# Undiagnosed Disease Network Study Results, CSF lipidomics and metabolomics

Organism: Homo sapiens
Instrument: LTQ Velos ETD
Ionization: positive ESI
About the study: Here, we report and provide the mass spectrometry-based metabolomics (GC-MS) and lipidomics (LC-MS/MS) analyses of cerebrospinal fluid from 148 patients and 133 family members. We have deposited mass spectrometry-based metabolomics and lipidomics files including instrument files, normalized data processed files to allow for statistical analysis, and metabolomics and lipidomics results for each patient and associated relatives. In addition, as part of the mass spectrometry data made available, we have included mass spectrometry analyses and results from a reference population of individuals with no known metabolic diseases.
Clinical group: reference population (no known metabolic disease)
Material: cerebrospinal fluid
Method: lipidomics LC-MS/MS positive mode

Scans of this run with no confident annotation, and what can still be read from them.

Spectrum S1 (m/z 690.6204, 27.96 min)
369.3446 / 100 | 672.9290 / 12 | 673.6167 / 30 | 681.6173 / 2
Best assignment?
Tentative composition C47H80NO2+. Some main peaks are unassigned, so the spectrum may be mixed.

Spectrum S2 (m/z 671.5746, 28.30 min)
95.0856 / 2 | 135.1173 / 3 | 147.1174 / 5 [C11H15+] | 149.1329 / 2 | 161.1330 / 5 [C12H17+] | 175.1488 / 3 | 303.2304 / 100 [C18H32NaO2+] | 304.2336 / 3 | 369.3528 / 16 [C27H45+] | 671.5756 / 98 [C45H76NaO2+ precursor]
Best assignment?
A weak lead: CE 18:2, C45H76O2, [M+Na]+.

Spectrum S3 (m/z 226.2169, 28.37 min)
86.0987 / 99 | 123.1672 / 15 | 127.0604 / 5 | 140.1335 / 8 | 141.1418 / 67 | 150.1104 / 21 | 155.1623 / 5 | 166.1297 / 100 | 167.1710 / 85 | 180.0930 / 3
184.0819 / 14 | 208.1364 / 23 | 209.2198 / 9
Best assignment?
Tentative composition C14H28NO+. This scan alone may not settle the call.

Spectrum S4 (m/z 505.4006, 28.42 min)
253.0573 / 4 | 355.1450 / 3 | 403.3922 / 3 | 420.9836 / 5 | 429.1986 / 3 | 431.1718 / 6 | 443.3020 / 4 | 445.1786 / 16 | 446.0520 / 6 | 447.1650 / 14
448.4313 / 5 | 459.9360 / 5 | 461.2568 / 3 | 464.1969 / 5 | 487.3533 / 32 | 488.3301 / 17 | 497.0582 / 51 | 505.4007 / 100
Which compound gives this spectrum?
Tentative composition C30H53N2O4+. This scan alone may not settle the call. Some main peaks are unassigned, so the spectrum may be mixed.

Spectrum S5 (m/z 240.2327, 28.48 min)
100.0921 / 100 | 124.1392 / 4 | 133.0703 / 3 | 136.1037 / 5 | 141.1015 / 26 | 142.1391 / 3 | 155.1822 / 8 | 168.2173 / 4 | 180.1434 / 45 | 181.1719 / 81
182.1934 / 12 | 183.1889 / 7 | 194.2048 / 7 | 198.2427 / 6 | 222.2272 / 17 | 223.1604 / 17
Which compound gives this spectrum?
Tentative composition C15H30NO+. This scan alone may not settle the call.

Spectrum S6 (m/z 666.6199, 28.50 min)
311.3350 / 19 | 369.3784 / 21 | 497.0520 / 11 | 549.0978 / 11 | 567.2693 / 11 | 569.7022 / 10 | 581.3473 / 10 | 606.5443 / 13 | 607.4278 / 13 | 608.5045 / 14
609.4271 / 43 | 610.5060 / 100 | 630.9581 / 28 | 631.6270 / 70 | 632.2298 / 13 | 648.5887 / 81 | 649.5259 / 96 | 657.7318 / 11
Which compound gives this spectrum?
Tentative composition C45H80NO2+. This scan alone may not settle the call. Some main peaks are unassigned, so the spectrum may be mixed.

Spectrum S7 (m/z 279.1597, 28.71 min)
149.0239 / 100 [C8H5O3+] | 219.1843 / 3
Identity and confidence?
Ion C16H23O4+, likely [M+H]+ of C16H22O4; structure open.
Chance of each structure for C16H22O4 [M+H]+: Dibutyl phthalate, CCCCOC(=O)c1ccccc1C(=O)OCCCC: 0.35; Diisobutyl phthalate, CC(C)COC(=O)c1ccccc1C(=O)OCC(C)C: 0.06; Octyl hydrogen phthalate, CCCCCCCCOC(=O)c1ccccc1C(=O)O: 0.06; not listed: 0.53

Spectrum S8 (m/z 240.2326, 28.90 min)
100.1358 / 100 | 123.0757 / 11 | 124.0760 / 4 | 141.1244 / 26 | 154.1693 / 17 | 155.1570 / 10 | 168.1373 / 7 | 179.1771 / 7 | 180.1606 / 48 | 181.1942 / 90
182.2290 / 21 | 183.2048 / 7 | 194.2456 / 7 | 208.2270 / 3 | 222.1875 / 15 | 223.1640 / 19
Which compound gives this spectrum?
Tentative composition C15H30NO+. This scan alone may not settle the call.

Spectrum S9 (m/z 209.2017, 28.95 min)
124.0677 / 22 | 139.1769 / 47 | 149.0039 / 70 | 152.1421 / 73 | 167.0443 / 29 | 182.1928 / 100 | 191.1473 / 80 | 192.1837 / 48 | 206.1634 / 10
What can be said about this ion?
The ion is C13H25N2+. This scan alone may not settle the call.

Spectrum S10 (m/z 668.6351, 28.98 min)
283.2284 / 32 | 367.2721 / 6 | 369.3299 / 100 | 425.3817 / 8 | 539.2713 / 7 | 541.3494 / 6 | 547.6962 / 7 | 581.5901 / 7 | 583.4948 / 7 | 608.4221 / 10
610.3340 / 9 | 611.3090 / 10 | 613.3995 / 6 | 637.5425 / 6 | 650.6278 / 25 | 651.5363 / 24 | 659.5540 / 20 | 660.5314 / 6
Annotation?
Tentative composition C45H82NO2+.

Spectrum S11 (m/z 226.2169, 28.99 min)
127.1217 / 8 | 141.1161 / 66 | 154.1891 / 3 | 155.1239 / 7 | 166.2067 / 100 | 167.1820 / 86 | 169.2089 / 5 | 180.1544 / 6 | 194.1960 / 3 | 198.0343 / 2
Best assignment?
Tentative composition C14H28NO+. This scan alone may not settle the call.

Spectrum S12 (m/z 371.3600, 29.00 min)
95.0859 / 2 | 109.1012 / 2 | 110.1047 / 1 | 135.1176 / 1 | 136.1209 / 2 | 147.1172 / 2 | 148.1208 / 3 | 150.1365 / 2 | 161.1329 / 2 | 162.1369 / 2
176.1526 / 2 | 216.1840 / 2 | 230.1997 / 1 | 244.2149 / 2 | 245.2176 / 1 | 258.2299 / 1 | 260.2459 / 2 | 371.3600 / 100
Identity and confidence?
Fragments with one fitting formula: 161.1329 C12H17+, 147.1172 C11H15+, 109.1012 C8H13+, 95.0859 C7H11+.

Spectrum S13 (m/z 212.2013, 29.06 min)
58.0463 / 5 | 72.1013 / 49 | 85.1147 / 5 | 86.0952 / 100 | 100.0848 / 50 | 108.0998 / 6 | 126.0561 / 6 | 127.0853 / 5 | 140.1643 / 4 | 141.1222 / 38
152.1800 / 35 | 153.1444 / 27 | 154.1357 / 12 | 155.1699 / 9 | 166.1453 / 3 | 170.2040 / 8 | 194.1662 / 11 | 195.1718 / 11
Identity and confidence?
Tentative composition C13H26NO+.

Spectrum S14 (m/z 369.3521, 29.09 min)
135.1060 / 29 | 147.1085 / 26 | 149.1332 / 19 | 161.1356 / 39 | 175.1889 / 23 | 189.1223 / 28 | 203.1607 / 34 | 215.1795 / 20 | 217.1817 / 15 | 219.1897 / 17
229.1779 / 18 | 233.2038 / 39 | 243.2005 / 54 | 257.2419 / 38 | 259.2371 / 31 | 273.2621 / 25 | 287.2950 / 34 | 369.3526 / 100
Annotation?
Tentative composition C27H45+. This scan alone may not settle the call. Some main peaks are unassigned, so the spectrum may be mixed.

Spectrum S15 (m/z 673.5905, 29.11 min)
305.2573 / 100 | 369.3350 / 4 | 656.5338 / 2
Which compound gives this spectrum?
The ion is C45H78NaO2+. This scan alone may not settle the call. Some main peaks are unassigned, so the spectrum may be mixed.
